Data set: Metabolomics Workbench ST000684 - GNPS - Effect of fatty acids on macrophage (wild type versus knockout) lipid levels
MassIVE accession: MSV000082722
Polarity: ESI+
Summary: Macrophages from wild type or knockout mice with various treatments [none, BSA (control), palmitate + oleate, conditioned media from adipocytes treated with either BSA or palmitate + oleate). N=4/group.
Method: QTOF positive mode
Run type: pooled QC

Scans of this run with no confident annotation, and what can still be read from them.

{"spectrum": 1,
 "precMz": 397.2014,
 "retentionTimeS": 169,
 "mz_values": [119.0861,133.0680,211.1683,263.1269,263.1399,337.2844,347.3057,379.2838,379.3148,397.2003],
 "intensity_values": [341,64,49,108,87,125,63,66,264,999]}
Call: Low-mass fragments fit 119.0861 C9H11+. No formula scored well. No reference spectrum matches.

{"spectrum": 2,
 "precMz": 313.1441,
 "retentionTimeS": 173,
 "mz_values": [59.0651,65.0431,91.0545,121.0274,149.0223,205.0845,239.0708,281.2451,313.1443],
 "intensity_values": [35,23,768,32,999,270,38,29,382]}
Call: Likely Benzyl butyl phthalate, CCCCOC(=O)c1ccccc1C(=O)OCc1ccccc1 or a close isomer (C19H20O4, [M+H]+). (p = 0.81).
Candidates for C19H20O4 [M+H]+, with the chance of each: 0.45 Benzyl butyl phthalate, CCCCOC(=O)c1ccccc1C(=O)OCc1ccccc1; 0.55 something else
Fragment ions: 313.1443 = C19H21O4+ (precursor); 205.0845 = C12H13O3+; 149.0223 = C8H5O3+; 91.0545 = C7H7+

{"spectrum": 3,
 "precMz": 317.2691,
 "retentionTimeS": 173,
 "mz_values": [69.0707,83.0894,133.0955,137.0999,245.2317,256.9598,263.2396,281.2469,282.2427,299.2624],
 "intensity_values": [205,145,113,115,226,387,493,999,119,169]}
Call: Composition C18H37O4+; not identified further. A better scan would help confirm this.

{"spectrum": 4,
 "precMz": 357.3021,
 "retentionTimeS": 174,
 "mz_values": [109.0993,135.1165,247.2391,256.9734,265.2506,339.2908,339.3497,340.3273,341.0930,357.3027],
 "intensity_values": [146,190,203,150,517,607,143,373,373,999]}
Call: Neutral losses: H2O to 339.2908. Low-mass fragments fit 135.1165 C10H15+. No formula scored well. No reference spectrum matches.

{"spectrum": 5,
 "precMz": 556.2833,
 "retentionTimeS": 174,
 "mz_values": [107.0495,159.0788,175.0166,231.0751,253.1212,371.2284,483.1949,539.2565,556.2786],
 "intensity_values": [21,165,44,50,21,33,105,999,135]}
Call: Neutral losses: NH3 to 539.2565. Ranked ion formulas (unconfirmed): C30H42N3O5S+, score 0.20. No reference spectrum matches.

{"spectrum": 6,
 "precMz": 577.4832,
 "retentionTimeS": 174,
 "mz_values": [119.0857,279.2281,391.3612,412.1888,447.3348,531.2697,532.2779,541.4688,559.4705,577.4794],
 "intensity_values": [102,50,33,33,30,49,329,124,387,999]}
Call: Neutral losses: H2O to 559.4705. Low-mass fragments fit 119.0857 C9H11+. No formula scored well. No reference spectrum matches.

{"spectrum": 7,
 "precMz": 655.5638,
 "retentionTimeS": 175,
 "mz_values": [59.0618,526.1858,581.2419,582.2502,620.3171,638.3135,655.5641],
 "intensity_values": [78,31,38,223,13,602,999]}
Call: Composition C38H75N2O6+; not identified further. Another ion of the same compound would help confirm this.

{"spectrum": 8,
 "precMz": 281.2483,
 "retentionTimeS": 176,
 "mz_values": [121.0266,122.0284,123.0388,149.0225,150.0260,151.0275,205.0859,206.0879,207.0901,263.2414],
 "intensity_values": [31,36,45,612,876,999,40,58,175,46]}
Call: Ion formula probably C18H33O2+. Another ion of the same compound would help confirm this. Much of the strong signal is not assigned to this ion.

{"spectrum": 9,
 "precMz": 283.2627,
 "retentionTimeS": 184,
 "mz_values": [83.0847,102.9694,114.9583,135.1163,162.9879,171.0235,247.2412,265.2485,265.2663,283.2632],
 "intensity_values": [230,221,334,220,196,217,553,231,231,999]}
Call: Ion formula probably C18H35O2+.

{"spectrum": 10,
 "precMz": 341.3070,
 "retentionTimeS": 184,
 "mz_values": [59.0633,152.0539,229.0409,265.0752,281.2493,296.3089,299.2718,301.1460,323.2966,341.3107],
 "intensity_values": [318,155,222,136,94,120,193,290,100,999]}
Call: Neutral losses: H2O to 323.2966. No formula scored well. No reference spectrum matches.

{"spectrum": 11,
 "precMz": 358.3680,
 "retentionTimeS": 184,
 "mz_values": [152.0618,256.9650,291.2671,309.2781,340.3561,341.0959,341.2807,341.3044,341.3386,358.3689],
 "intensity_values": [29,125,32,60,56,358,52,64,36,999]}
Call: Ion formula probably C22H48NO2+.

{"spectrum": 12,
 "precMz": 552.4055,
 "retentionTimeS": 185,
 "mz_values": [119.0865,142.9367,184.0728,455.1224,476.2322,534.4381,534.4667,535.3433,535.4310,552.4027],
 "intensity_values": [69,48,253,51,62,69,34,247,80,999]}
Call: Ion formula probably C28H59NO7P+. A better scan would help confirm this.

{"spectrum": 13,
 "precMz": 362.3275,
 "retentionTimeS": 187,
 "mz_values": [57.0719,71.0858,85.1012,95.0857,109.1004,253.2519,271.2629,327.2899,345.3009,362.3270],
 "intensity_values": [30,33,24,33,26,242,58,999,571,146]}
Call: Probably MG 17:0, C20H40O4, as [M+NH4]+. (p = 0.83).
Fragment ions: 362.3270 = C20H44NO4+ (precursor); 345.3009 = C20H41O4+; 327.2899 = C20H39O3+; 271.2629 = C17H35O2+; 253.2519 = C17H33O+

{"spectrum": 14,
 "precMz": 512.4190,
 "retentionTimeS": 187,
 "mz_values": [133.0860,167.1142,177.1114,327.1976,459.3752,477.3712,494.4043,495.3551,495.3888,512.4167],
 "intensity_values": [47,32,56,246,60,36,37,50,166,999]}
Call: Ion formula probably C26H58NO8+. A better scan would help confirm this.

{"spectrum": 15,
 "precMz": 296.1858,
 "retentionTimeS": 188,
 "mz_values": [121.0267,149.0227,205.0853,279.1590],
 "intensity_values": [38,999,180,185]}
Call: Likely Dibutyl phthalate, CCCCOC(=O)c1ccccc1C(=O)OCCCC or a close isomer (C16H22O4, [M+NH4]+). (p = 0.90).
Candidates for C16H22O4 [M+NH4]+, with the chance of each: 0.45 Dibutyl phthalate, CCCCOC(=O)c1ccccc1C(=O)OCCCC; 0.03 Diisobutyl phthalate, CC(C)COC(=O)c1ccccc1C(=O)OCC(C)C; 0.52 something else
Fragment ions: 279.1590 = C16H23O4+; 149.0227 = C8H5O3+
